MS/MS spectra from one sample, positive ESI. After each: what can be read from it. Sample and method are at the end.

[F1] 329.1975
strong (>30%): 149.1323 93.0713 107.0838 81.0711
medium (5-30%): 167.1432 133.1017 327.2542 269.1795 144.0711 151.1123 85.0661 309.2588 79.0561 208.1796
Composition C17H29O6+; not identified further. This scan alone may not settle the call. Eluted at 3.7 min.

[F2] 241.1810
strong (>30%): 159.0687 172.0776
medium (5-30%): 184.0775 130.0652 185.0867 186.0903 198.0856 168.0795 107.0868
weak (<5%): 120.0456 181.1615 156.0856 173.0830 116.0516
Tentative composition C14H25O3+. This scan alone may not settle the call. Some main peaks are unassigned, so the spectrum may be mixed. Eluted at 3.6 min.

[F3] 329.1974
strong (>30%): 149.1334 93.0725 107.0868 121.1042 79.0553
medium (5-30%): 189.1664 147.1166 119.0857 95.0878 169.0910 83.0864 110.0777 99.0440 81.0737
Tentative composition C17H29O6+. Confidence 0.55. Eluted at 3.7 min.
Assigned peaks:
  149.1334: C11H17+
  119.0857: C9H11+
  107.0868: C8H11+
  99.0440: C5H7O2+
  83.0864: C6H11+
  79.0553: C6H7+

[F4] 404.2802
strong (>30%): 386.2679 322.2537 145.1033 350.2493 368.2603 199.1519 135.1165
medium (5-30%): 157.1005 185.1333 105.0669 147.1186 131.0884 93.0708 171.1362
Tentative composition C24H38NO4+. Eluted at 3.6 min.

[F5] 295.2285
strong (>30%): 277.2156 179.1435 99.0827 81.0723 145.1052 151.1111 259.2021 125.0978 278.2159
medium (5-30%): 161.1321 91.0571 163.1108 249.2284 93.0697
Composition C18H31O3+; not identified further. Some main peaks are unassigned, so the spectrum may be mixed. Eluted at 3.7 min.

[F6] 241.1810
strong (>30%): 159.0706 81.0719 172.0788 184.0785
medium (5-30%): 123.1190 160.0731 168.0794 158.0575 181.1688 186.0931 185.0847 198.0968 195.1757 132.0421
Tentative composition C14H25O3+. This scan alone may not settle the call. Some main peaks are unassigned, so the spectrum may be mixed. Eluted at 3.6 min.

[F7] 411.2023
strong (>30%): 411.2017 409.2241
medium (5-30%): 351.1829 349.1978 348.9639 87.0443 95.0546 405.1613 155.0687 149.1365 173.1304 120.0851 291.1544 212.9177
Mass differences fit C2H4O2 to 351.1829. Low-mass fragments fit 87.0443 C4H7O2+. Eluted at 3.7 min.

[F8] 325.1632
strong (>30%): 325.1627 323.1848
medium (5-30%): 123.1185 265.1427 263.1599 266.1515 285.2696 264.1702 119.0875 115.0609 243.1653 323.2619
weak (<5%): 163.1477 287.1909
Tentative composition C15H26NaO6+. This scan alone may not settle the call. Eluted at 3.6 min.

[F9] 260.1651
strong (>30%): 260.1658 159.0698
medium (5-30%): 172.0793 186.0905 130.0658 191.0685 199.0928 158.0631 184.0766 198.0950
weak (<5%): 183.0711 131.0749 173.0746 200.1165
Likely formula C16H21NO2 ([M+H]+, ion C16H22NO2+). Eluted at 3.6 min.

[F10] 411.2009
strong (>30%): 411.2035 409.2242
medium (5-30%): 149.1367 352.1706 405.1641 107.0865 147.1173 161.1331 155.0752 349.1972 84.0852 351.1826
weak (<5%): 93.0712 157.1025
Tentative composition C19H32NaO8+. This scan alone may not settle the call. Eluted at 3.7 min.

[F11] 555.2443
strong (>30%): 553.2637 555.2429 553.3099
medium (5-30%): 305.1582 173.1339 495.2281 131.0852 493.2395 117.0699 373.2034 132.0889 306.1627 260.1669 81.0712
Low-mass fragments fit 173.1339 C13H17+. Eluted at 3.7 min.

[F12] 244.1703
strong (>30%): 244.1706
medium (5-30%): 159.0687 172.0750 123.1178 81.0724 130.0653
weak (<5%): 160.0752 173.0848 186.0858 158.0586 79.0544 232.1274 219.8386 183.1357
[M+H]+ of C16H21NO: HHQ, CCCCCCCc1cc(=O)c2ccccc2[nH]1. Likely class: Quinolines and derivatives. This scan alone may not settle the call. Confidence 0.93. Eluted at 3.6 min.
Assigned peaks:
  244.1706: precursor
  159.0687: C10H9NO+•
  130.0653: C9H8N+
  123.1178: C9H15+
  79.0544: C6H7+
Structure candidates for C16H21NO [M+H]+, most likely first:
  HHQ, CCCCCCCc1cc(=O)c2ccccc2[nH]1: 0.93
  not listed: 0.07

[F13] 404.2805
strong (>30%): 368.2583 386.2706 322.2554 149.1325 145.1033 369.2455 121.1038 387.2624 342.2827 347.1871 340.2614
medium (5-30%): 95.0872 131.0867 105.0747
Likely formula C24H37NO4 ([M+H]+, ion C24H38NO4+). Eluted at 3.7 min.

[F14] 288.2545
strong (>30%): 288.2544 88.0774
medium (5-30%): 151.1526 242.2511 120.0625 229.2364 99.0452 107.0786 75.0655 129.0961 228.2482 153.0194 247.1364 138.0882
Likely formula C16H33NO3 ([M+H]+, ion C16H34NO3+). Eluted at 3.7 min.

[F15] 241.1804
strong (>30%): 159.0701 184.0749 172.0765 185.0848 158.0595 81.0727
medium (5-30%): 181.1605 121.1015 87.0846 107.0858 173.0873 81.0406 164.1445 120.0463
Mass differences fit C2H4O2 to 181.1605. Low-mass fragments fit 164.1445 C11H18N+, 121.1015 C9H13+, 107.0858 C8H11+. Eluted at 3.7 min.

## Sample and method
Organism: Homo sapiens
Mass spectrometer: maXis
Preparation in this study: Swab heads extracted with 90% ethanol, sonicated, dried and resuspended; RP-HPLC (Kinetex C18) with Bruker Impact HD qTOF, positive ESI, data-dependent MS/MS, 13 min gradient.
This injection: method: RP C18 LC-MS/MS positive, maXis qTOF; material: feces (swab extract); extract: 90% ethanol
Title: AMG 500 antibiotics 09222016
Accession: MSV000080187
